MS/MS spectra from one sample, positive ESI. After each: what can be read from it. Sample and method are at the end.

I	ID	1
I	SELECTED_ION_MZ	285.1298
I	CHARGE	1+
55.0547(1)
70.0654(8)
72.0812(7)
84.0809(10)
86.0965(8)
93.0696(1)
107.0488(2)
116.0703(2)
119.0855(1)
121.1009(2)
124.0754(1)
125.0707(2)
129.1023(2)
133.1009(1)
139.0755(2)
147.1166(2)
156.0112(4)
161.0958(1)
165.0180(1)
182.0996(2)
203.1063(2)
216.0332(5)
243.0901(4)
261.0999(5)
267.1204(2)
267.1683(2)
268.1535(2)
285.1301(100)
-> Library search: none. Formula: undetermined. Precursor loses H2O to 267.1204. Small ions: 147.1166 C11H15+, 133.1009 C10H13+, 119.0855 C9H11+, 116.0703 C5H10NO2+, 93.0696 C7H9+, 84.0809 C5H10N+, 72.0812 C4H10N+, 70.0654 C4H8N+, 55.0547 C4H7+. Possible markers: 84.0809 (lysine or pipecolate immonium), 70.0654 (proline immonium). Retention 2.4 min.

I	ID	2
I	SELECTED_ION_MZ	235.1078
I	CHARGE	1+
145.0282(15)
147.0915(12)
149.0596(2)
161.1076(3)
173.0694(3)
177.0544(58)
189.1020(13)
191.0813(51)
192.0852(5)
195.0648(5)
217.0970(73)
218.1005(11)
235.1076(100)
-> [M+H]+ of C12H14N2O3; best candidate, uncertain: 4-(2-hydroxyethyl)-6,7-dimethyl-1H-quinoxaline-2,3-dione, Cc1cc2[nH]c(=O)c(=O)n(CCO)c2cc1C. Retention 2.4 min.
Chance of each structure for C12H14N2O3 [M+H]+: 4-(2-hydroxyethyl)-6,7-dimethyl-1H-quinoxaline-2,3-dione, Cc1cc2[nH]c(=O)c(=O)n(CCO)c2cc1C, p=0.60; 6-methyl-4-morpholin-4-yl-1H-furo[3,4-c]pyridin-3-one, Cc1cc2c(c(N3CCOCC3)n1)C(=O)OC2, p=0.06; not listed, p=0.34
Annotated peaks: 235.1076: C12H15N2O3+ precursor; 217.0970: C12H13N2O2+ loss of H2O; 191.0813: C10H11N2O2+ loss of C2H4O; 189.1020: C11H13N2O+ loss of CH2O2; 177.0544: C10H9O3+ loss of C2H6N2; 147.0915: C9H11N2+ loss of C3H4O3; 145.0282: C9H5O2+ loss of C3H10N2O

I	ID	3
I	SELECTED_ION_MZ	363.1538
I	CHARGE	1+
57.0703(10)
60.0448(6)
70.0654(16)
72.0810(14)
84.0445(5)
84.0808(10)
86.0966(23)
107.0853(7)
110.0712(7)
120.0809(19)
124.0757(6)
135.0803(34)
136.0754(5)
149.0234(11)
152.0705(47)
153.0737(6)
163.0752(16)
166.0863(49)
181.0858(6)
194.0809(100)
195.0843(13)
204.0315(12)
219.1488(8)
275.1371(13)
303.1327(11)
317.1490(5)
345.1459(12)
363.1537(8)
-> Ion C18H23N2O6+, likely [M+H]+ of C18H22N2O6; structure open. This scan alone may not settle the call. Retention 2.4 min.
Annotated peaks: 363.1537: C18H23N2O6+ precursor; 345.1459: C18H21N2O5+ loss of H2O; 317.1490: C17H21N2O4+ loss of CH2O2; 303.1327: C16H19N2O4+ loss of C2H4O2; 219.1488: C13H19N2O+ loss of C5H4O5; 194.0809: C10H12NO3+ loss of C8H11NO3; 181.0858: C10H13O3+ loss of C8H10N2O3; 166.0863: C9H12NO2+ loss of C9H11NO4; 163.0752: C10H11O2+; 152.0705: C8H10NO2+; 149.0234: C8H5O3+; 136.0754: C8H10NO+; 135.0803: C9H11O+; 124.0757: C7H10NO+; 120.0809: C8H10N+; 107.0853: C8H11+; 86.0966: C5H12N+; 84.0808: C5H10N+; 84.0445: C4H6NO+; 72.0810: C4H10N+; 70.0654: C4H8N+; 60.0448: C2H6NO+; 57.0703: C4H9+

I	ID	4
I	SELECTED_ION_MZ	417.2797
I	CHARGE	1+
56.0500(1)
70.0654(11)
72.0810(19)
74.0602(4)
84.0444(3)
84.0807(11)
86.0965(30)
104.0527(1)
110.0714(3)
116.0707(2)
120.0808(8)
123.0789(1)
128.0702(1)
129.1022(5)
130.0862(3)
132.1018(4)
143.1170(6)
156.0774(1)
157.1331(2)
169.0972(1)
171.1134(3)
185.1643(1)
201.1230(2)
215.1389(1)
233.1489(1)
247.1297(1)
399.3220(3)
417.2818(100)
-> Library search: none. Formula: undetermined. Small ions: 120.0808 C8H10N+, 116.0707 C5H10NO2+, 86.0965 C5H12N+, 84.0807 C5H10N+, 84.0444 C4H6NO+, 74.0602 C3H8NO+, 72.0810 C4H10N+, 70.0654 C4H8N+. Possible markers: 120.0808 (phenylalanine immonium), 86.0965 (leucine or isoleucine immonium), 84.0807 (lysine or pipecolate immonium). Retention 2.4 min.

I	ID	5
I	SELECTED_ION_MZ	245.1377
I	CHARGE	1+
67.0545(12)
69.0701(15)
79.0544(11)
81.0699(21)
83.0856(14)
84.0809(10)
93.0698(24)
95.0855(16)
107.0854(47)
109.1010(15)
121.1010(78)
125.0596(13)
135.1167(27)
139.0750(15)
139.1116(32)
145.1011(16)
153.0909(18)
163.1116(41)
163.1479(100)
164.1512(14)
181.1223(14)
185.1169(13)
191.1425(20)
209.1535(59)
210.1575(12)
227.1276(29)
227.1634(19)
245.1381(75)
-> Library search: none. Formula: undetermined. Precursor loses H2O to 227.1276, C2H4O2 to 185.1169, CH2O2 + H2O to 181.1223, C6H10O5 to 83.0856. Small ions: 145.1011 C11H13+, 135.1167 C10H15+, 109.1010 C8H13+, 107.0854 C8H11+, 95.0855 C7H11+, 93.0698 C7H9+, 84.0809 C5H10N+, 83.0856 C6H11+, 81.0699 C6H9+, 79.0544 C6H7+, 69.0701 C5H9+, 67.0545 C5H7+. Retention 2.4 min.

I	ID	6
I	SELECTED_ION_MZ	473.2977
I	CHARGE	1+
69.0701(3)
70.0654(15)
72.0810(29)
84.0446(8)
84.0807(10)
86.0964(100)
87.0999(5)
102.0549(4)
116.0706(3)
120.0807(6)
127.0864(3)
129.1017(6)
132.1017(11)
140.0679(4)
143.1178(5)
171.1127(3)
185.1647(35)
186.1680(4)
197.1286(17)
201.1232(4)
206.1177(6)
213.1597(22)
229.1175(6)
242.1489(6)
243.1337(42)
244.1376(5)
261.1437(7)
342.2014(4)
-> Ion C22H41N4O7+, likely [M+H]+ of C22H40N4O7; structure open. Retention 2.4 min.
Annotated peaks: 261.1437: C11H21N2O5+; 243.1337: C11H19N2O4+; 242.1489: C11H20N3O3+; 229.1175: C10H17N2O4+; 213.1597: C11H21N2O2+; 206.1177: C12H16NO2+; 201.1232: C9H17N2O3+; 197.1286: C10H17N2O2+; 185.1647: C10H21N2O+; 143.1178: C7H15N2O+; 132.1017: C6H14NO2+; 129.1017: C6H13N2O+; 120.0807: C8H10N+; 102.0549: C4H8NO2+; 86.0964: C5H12N+; 84.0807: C5H10N+; 84.0446: C4H6NO+; 72.0810: C4H10N+; 70.0654: C4H8N+

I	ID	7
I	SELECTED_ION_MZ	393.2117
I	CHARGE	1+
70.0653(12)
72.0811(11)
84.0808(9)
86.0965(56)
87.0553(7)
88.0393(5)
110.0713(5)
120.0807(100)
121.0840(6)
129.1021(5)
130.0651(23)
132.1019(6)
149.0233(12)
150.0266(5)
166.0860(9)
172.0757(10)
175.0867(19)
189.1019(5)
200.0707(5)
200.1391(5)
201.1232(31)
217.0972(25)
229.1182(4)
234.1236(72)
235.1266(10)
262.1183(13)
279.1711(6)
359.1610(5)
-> [M+H]+ of C19H28N4O5; a weak lead is Asn-Phe-Leu, CC(C)CC(NC(=O)C(Cc1ccccc1)NC(=O)C(N)CC(N)=O)C(=O)O or something close to it. Class: Polypeptides. Retention 2.4 min.
Chance of each structure for C19H28N4O5 [M+H]+: Asn-Phe-Leu, CC(C)CC(NC(=O)C(Cc1ccccc1)NC(=O)C(N)CC(N)=O)C(=O)O, p=0.32; Asn-Phe-Ile, CCC(C)C(NC(=O)C(Cc1ccccc1)NC(=O)C(N)CC(N)=O)C(=O)O, p=0.09; not listed, p=0.59
Annotated peaks: 279.1711: C15H23N2O3+ loss of C4H6N2O2; 262.1183: C13H16N3O3+ loss of C6H13NO2; 234.1236: C12H16N3O2+ loss of C7H13NO3; 229.1182: C10H17N2O4+ loss of C9H12N2O; 217.0972: C12H13N2O2+ loss of C7H16N2O3; 201.1232: C9H17N2O3+ loss of C10H12N2O2; 200.1391: C9H18N3O2+ loss of C10H11NO3; 200.0707: C12H10NO2+ loss of C7H19N3O3; 189.1019: C11H13N2O+; 175.0867: C10H11N2O+; 172.0757: C11H10NO+; 166.0860: C9H12NO2+; 149.0233: C8H5O3+; 132.1019: C6H14NO2+; 130.0651: C9H8N+; 129.1021: C6H13N2O+; 120.0807: C8H10N+; 110.0713: C5H8N3+; 88.0393: C3H6NO2+; 87.0553: C3H7N2O+; 86.0965: C5H12N+; 84.0808: C5H10N+; 72.0811: C4H10N+; 70.0653: C4H8N+

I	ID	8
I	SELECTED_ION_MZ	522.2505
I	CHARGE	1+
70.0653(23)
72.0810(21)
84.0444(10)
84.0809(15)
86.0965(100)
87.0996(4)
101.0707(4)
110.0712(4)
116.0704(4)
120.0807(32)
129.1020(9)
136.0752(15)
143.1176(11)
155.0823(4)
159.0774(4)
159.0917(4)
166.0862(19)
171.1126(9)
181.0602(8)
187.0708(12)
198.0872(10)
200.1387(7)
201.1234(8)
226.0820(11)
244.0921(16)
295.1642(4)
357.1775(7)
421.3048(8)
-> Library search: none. Formula: undetermined. Small ions: 120.0807 C8H10N+, 86.0965 C5H12N+, 84.0809 C5H10N+, 84.0444 C4H6NO+, 72.0810 C4H10N+, 70.0653 C4H8N+. Possible markers: 120.0807 (phenylalanine immonium), 86.0965 (leucine or isoleucine immonium), 70.0653 (proline immonium). Retention 2.4 min.

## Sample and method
Sample origin: Mus musculus
Acquired on: Q Exactive
Preparation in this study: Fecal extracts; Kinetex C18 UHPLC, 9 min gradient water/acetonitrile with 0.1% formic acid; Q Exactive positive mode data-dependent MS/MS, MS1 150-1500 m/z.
Run details: method: C18 UHPLC, Q Exactive, positive mode; material: feces; strain: C57BL/6N
Data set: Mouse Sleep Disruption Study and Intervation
